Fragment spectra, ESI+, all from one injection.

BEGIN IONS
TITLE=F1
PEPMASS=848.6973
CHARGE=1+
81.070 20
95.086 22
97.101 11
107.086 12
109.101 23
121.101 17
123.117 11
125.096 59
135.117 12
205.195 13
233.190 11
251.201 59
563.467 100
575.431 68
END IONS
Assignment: Best ion formula, uncertain: C51H94NO8+. Observed at 613 s.
Fragment ions: 575.431 = C35H59O6+; 563.467 = C35H63O5+; 251.201 = C16H27O2+; 233.190 = C16H25O+; 205.195 = C15H25+; 135.117 = C10H15+; 125.096 = C8H13O+; 123.117 = C9H15+; 109.101 = C8H13+; 107.086 = C8H11+; 97.101 = C7H13+; 95.086 = C7H11+; 81.070 = C6H9+

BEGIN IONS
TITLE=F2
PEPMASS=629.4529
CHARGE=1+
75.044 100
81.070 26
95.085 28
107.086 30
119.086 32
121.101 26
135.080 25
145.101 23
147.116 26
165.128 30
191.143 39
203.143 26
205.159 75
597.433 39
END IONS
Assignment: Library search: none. Formula: undetermined. Low-mass fragments fit 165.128 C11H17O+, 119.086 C9H11+, 107.086 C8H11+, 95.085 C7H11+, 81.070 C6H9+, 75.044 C3H7O2+. Observed at 593 s.

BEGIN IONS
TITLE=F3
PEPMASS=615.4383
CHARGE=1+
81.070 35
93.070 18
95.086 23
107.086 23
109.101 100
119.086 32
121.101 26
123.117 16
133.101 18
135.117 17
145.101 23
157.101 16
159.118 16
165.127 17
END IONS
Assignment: Best ion formula, uncertain: C41H59O4+. Estimated probability 0.64. Observed at 585 s.
Fragment ions: 165.127 = C11H17O+; 159.118 = C12H15+; 157.101 = C12H13+; 145.101 = C11H13+; 135.117 = C10H15+; 133.101 = C10H13+; 123.117 = C9H15+; 119.086 = C9H11+; 109.101 = C8H13+; 107.086 = C8H11+; 95.086 = C7H11+; 93.070 = C7H9+; 81.070 = C6H9+

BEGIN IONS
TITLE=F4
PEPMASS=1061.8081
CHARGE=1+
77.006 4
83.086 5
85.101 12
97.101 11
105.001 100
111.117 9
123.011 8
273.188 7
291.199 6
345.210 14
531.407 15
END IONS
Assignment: Best ion formula, uncertain: C60H117O10S2+. Estimated probability 0.58. Observed at 626 s.
Fragment ions: 345.210 = C18H33O4S+; 291.199 = C15H31O3S+; 273.188 = C15H29O2S+; 123.011 = C3H7O3S+; 111.117 = C8H15+; 105.001 = C3H5O2S+; 97.101 = C7H13+; 85.101 = C6H13+; 83.086 = C6H11+; 77.006 = C2H5OS+
Chance of each structure for C30H58O5S [2M+H]+: Didodecyl 3,3'-sulphinylbispropionate, CCCCCCCCCCCCOC(=O)CC[S+]([O-])CCC(=O)OCCCCCCCCCCCC, p=0.30; something else, p=0.70

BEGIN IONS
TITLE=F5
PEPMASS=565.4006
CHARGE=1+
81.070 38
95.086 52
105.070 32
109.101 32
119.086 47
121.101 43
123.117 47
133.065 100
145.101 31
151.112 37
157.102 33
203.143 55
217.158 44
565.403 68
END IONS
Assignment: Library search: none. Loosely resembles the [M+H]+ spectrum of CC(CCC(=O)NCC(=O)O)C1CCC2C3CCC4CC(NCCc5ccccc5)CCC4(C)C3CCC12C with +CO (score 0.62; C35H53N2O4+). Candidate ion formulas, none certain: C35H53N2O4+ 0.61. Assuming C35H53N2O4+: fragment formulas: 203.143 C14H19O+, 157.102 C12H13+, 151.112 C10H15O+, 145.101 C11H13+, 133.065 C9H9O+, 123.117 C9H15+, 119.086 C9H11+, 109.101 C8H13+, 105.070 C8H9+, 95.086 C7H11+, 81.070 C6H9+. Observed at 587 s.

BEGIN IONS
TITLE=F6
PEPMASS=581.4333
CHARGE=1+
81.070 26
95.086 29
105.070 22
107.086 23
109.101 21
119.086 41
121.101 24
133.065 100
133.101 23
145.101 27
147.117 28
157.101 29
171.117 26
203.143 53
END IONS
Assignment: Tentatively COC(C)(C)CC=CC(C)=CC=CC(C)=CC=CC(C)=CC=CC=C(C)C=CC=C(C)C=CC1=C(C)C(=O)CCC1(C)C or a related isomer (C41H56O2, [M+H]+). Likely class: Prenol lipids. Estimated probability 0.51. Observed at 618 s.
Fragment ions: 203.143 = C14H19O+; 171.117 = C13H15+; 157.101 = C12H13+; 147.117 = C11H15+; 145.101 = C11H13+; 133.101 = C10H13+; 133.065 = C9H9O+; 119.086 = C9H11+; 109.101 = C8H13+; 107.086 = C8H11+; 105.070 = C8H9+; 95.086 = C7H11+; 81.070 = C6H9+
Chance of each structure for C41H56O2 [M+H]+: COC(C)(C)CC=CC(C)=CC=CC(C)=CC=CC(C)=CC=CC=C(C)C=CC=C(C)C=CC1=C(C)C(=O)CCC1(C)C, p=0.35; something else, p=0.65

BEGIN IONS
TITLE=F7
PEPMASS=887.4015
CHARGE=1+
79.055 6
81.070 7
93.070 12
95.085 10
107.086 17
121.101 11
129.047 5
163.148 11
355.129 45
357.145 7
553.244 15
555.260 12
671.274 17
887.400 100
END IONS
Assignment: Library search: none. Formula: undetermined. Low-mass fragments fit 163.148 C12H19+, 107.086 C8H11+, 95.085 C7H11+, 93.070 C7H9+, 81.070 C6H9+, 79.055 C6H7+. Observed at 624 s.

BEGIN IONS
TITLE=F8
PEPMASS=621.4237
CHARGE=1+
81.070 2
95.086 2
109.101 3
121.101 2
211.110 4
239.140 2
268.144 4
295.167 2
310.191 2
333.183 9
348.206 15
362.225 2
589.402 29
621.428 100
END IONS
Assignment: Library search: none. Formula: undetermined. Low-mass fragments fit 109.101 C8H13+, 95.086 C7H11+, 81.070 C6H9+. Observed at 610 s.

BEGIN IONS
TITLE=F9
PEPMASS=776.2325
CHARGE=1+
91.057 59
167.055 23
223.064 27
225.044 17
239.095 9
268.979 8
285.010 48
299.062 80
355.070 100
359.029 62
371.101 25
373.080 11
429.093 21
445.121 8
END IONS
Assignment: Likely siloxane background ion. Estimated probability 0.95. Observed at 617 s.

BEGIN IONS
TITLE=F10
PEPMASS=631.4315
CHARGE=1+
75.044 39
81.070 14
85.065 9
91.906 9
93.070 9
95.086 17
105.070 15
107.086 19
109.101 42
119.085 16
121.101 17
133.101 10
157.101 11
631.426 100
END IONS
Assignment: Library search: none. Candidate ion formulas, none certain: C36H59N2O7+ 0.39. Low-mass fragments fit 157.101 C12H13+, 133.101 C10H13+, 119.085 C9H11+, 109.101 C8H13+, 107.086 C8H11+, 105.070 C8H9+, 95.086 C7H11+, 93.070 C7H9+, 85.065 C5H9O+, 81.070 C6H9+, 75.044 C3H7O2+. Observed at 612 s.

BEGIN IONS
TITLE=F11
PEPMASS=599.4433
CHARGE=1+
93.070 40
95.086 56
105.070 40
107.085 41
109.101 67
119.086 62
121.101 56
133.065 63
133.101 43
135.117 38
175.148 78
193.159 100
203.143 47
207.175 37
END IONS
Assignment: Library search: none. Candidate ion formulas, none certain: C34H64O6P+ 0.46; C36H59N2O5+ 0.25. Low-mass fragments fit 135.117 C10H15+, 133.101 C10H13+, 119.086 C9H11+, 109.101 C8H13+, 107.085 C8H11+, 105.070 C8H9+, 95.086 C7H11+, 93.070 C7H9+. Observed at 615 s.

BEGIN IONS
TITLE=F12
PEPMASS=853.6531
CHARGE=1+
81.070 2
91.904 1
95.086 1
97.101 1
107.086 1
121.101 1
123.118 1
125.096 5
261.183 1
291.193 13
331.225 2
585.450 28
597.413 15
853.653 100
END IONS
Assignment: Best ion formula, uncertain: C51H90NaO8+. Observed at 608 s.
Fragment ions: 853.653 = precursor; 597.413 = C35H58NaO6+; 585.450 = C35H62NaO5+; 331.225 = C19H32NaO3+; 291.193 = C16H28NaO3+; 261.183 = C15H26NaO2+; 125.096 = C8H13O+; 107.086 = C8H11+; 95.086 = C7H11+; 81.070 = C6H9+

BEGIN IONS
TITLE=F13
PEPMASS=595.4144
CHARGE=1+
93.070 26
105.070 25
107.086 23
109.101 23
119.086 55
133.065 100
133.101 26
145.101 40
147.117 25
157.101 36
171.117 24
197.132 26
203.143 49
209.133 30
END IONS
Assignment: Best ion formula, uncertain: C41H55O3+. Estimated probability 0.58. Observed at 600 s.
Fragment ions: 209.133 = C16H17+; 203.143 = C14H19O+; 197.132 = C15H17+; 171.117 = C13H15+; 157.101 = C12H13+; 147.117 = C11H15+; 145.101 = C11H13+; 133.101 = C10H13+; 133.065 = C9H9O+; 119.086 = C9H11+; 109.101 = C8H13+; 107.086 = C8H11+; 105.070 = C8H9+; 93.070 = C7H9+

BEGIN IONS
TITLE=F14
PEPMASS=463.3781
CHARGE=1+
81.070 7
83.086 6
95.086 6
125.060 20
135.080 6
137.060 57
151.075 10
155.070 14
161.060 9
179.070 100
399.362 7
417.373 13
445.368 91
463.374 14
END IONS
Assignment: Best ion formula, uncertain: C29H51O4+. Estimated probability 0.67. Observed at 586 s.
Fragment ions: 463.374 = precursor; 445.368 = C29H49O3+ (loss of H2O); 417.373 = C28H49O2+ (loss of CH2O2); 399.362 = C28H47O+ (loss of CH2O2 + H2O); 179.070 = C10H11O3+; 161.060 = C10H9O2+; 155.070 = C8H11O3+; 151.075 = C9H11O2+; 137.060 = C8H9O2+; 135.080 = C9H11O+; 125.060 = C7H9O2+; 95.086 = C7H11+; 83.086 = C6H11+; 81.070 = C6H9+
Chance of each structure for C29H50O4 [M+H]+: Alpha-Tocospiro A, CC(=O)C1(O)C(C)=C(C)C(=O)C12CCC(C)(CCCC(C)CCCC(C)CCCC(C)C)O2, p=0.08; CC(=O)C12OC(C)(CCCC(C)CCCC(C)CCCC(C)C)CCC1(O)C(=O)C(C)=C2C, p=0.08; CC1=C(CCC(C)(O)CCCC(C)CCCC(C)CCCC(C)C)C(=O)C2(C)OC2(C)C1=O, p=0.05; 6-henicosyl-2,4-dihydroxy-3-methylbenzoic acid, CCCCCCCCCCCCCCCCCCCCCc1cc(O)c(C)c(O)c1C(=O)O, p=0.05; something else, p=0.74

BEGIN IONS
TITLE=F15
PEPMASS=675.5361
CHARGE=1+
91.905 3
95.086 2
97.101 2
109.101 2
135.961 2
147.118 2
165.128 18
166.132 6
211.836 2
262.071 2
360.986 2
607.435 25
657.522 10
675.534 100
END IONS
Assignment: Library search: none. Formula: undetermined. Low-mass fragments fit 165.128 C11H17O+, 109.101 C8H13+, 97.101 C7H13+, 95.086 C7H11+. Observed at 614 s.

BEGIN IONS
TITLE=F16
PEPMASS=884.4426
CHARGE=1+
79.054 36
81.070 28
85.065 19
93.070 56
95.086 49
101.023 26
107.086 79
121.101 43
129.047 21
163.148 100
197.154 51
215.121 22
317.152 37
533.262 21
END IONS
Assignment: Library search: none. Formula: undetermined. Low-mass fragments fit 163.148 C12H19+, 107.086 C8H11+, 101.023 C4H5O3+, 95.086 C7H11+, 93.070 C7H9+, 85.065 C5H9O+, 81.070 C6H9+, 79.054 C6H7+. Observed at 624 s.

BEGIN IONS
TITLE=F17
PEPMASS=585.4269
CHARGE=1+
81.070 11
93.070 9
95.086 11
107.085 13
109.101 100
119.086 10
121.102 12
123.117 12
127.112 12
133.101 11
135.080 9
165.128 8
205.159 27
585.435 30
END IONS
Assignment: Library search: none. Formula: undetermined. Low-mass fragments fit 165.128 C11H17O+, 135.080 C9H11O+, 133.101 C10H13+, 127.112 C8H15O+, 123.117 C9H15+, 119.086 C9H11+, 109.101 C8H13+, 107.085 C8H11+, 95.086 C7H11+, 93.070 C7H9+, 81.070 C6H9+. Observed at 591 s.

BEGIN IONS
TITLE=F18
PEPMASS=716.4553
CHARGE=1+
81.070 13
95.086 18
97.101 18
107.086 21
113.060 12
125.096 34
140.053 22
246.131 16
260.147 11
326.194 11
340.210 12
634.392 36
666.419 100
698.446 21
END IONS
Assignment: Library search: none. Candidate ion formulas, none certain: C41H66NO7S+ 0.17. Losses from the precursor: H2O to 698.446. Low-mass fragments fit 125.096 C8H13O+, 113.060 C6H9O2+, 107.086 C8H11+, 97.101 C7H13+, 95.086 C7H11+, 81.070 C6H9+. Observed at 599 s.

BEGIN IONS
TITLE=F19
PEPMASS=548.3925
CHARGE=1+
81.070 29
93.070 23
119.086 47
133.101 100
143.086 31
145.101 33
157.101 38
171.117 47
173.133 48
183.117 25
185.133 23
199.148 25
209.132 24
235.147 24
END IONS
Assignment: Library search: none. Candidate ion formulas, none certain: C36H54NOS+ 0.62. Assuming C36H54NOS+: peaks explained: 209.132 C16H17+, 199.148 C15H19+, 185.133 C14H17+, 183.117 C14H15+, 173.133 C13H17+, 171.117 C13H15+, 157.101 C12H13+, 145.101 C11H13+, 143.086 C11H11+, 133.101 C10H13+, 119.086 C9H11+, 93.070 C7H9+, 81.070 C6H9+. Observed at 627 s.

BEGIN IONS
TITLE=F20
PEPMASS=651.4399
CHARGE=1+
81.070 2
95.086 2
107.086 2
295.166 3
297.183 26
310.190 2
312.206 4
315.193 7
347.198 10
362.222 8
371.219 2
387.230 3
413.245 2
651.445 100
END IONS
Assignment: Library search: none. Formula: undetermined. Low-mass fragments fit 107.086 C8H11+, 95.086 C7H11+, 81.070 C6H9+. Observed at 602 s.

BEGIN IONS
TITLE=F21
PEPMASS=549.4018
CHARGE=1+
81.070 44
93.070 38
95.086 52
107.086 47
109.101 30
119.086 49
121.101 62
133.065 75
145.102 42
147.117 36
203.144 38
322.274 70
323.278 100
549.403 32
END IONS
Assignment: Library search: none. Formula: undetermined. Low-mass fragments fit 147.117 C11H15+, 145.102 C11H13+, 119.086 C9H11+, 109.101 C8H13+, 107.086 C8H11+, 95.086 C7H11+, 93.070 C7H9+, 81.070 C6H9+. Observed at 620 s.

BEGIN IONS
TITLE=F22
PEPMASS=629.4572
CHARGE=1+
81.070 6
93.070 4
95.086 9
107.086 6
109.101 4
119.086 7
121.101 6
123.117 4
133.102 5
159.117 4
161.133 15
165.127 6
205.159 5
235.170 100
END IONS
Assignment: Best ion formula, uncertain: C42H61O4+. Estimated probability 0.75. Observed at 622 s.
Fragment ions: 235.170 = C15H23O2+; 205.159 = C14H21O+; 165.127 = C11H17O+; 161.133 = C12H17+; 133.102 = C10H13+; 119.086 = C9H11+; 109.101 = C8H13+; 107.086 = C8H11+; 95.086 = C7H11+; 93.070 = C7H9+; 81.070 = C6H9+

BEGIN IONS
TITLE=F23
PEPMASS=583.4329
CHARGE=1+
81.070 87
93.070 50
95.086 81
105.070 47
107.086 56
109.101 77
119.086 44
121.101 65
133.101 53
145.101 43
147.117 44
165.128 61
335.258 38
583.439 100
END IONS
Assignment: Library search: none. Candidate ion formulas, none certain: C32H59N2O7+ 0.77. The first would be C32H58N2O7 as [M+H]+. Assuming C32H59N2O7+: main product ions: 335.258 C21H35O3+, 165.128 C11H17O+, 147.117 C11H15+, 145.101 C11H13+, 133.101 C10H13+, 119.086 C9H11+, 109.101 C8H13+, 107.086 C8H11+, 105.070 C8H9+, 95.086 C7H11+, 93.070 C7H9+, 81.070 C6H9+. Observed at 605 s.

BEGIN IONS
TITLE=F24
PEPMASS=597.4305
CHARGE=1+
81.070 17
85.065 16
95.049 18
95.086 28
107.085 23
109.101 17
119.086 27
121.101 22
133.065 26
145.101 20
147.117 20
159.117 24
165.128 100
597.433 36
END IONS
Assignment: Best ion formula, uncertain: C41H57O3+. Estimated probability 0.56. Observed at 616 s.
Fragment ions: 597.433 = precursor; 165.128 = C11H17O+; 159.117 = C12H15+; 147.117 = C11H15+; 145.101 = C11H13+; 133.065 = C9H9O+; 119.086 = C9H11+; 109.101 = C8H13+; 107.085 = C8H11+; 95.086 = C7H11+; 95.049 = C6H7O+; 85.065 = C5H9O+; 81.070 = C6H9+
Chance of each structure for C41H56O3 [M+H]+: COC(C)(C)C(O)C=CC(C)=CC=CC(C)=CC=CC(C)=CC=CC=C(C)C=CC=C(C)C=CC1=C(C)C(=O)CCC1(C)C (in silico), p=0.06; 2'-methoxy-1'-hydroxy-beta,psi-caroten-4-one, COC(C=CC(C)=CC=CC(C)=CC=CC(C)=CC=CC=C(C)C=CC=C(C)C=CC1=C(C)C(=O)CCC1(C)C)C(C)(C)O, p=0.05; something else, p=0.89

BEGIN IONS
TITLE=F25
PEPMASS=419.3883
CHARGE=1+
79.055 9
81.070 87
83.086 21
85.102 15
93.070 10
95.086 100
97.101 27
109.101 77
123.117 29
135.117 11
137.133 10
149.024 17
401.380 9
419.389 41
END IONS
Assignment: Best ion formula, uncertain: C28H51O2+. Estimated probability 0.90. Observed at 595 s.
Fragment ions: 419.389 = precursor; 137.133 = C10H17+; 135.117 = C10H15+; 123.117 = C9H15+; 109.101 = C8H13+; 97.101 = C7H13+; 95.086 = C7H11+; 93.070 = C7H9+; 85.102 = C6H13+; 83.086 = C6H11+; 81.070 = C6H9+; 79.055 = C6H7+

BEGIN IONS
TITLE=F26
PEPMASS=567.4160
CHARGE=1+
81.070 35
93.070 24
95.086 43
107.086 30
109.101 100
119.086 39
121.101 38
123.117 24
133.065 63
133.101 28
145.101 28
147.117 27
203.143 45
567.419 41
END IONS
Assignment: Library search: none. Formula: undetermined. Low-mass fragments fit 147.117 C11H15+, 145.101 C11H13+, 133.101 C10H13+, 123.117 C9H15+, 119.086 C9H11+, 109.101 C8H13+, 107.086 C8H11+, 95.086 C7H11+, 93.070 C7H9+, 81.070 C6H9+. Observed at 623 s.

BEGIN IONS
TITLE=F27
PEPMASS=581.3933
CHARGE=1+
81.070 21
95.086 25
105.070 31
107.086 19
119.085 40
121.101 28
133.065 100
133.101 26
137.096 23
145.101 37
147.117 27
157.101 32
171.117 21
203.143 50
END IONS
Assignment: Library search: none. Formula: undetermined. Low-mass fragments fit 171.117 C13H15+, 157.101 C12H13+, 147.117 C11H15+, 145.101 C11H13+, 137.096 C9H13O+, 133.101 C10H13+, 119.085 C9H11+, 107.086 C8H11+, 105.070 C8H9+, 95.086 C7H11+, 81.070 C6H9+. Observed at 594 s.

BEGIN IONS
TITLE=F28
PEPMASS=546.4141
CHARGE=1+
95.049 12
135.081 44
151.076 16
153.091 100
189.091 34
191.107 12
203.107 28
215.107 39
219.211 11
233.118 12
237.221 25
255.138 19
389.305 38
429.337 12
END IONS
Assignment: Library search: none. Candidate ion formulas, none certain: C33H56NO5+ 0.46. Low-mass fragments fit 151.076 C9H11O2+, 135.081 C9H11O+, 95.049 C6H7O+. Observed at 607 s.

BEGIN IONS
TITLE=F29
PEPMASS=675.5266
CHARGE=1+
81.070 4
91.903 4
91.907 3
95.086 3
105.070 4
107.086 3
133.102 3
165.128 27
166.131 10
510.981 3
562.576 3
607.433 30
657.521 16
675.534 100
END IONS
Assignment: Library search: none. Formula: undetermined. Low-mass fragments fit 165.128 C11H17O+, 107.086 C8H11+, 105.070 C8H9+, 95.086 C7H11+, 81.070 C6H9+. Observed at 615 s.

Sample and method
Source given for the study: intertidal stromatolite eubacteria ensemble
MS platform: Q Exactive
Preparation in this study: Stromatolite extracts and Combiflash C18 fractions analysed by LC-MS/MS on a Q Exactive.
Setting: intertidal pool
Title: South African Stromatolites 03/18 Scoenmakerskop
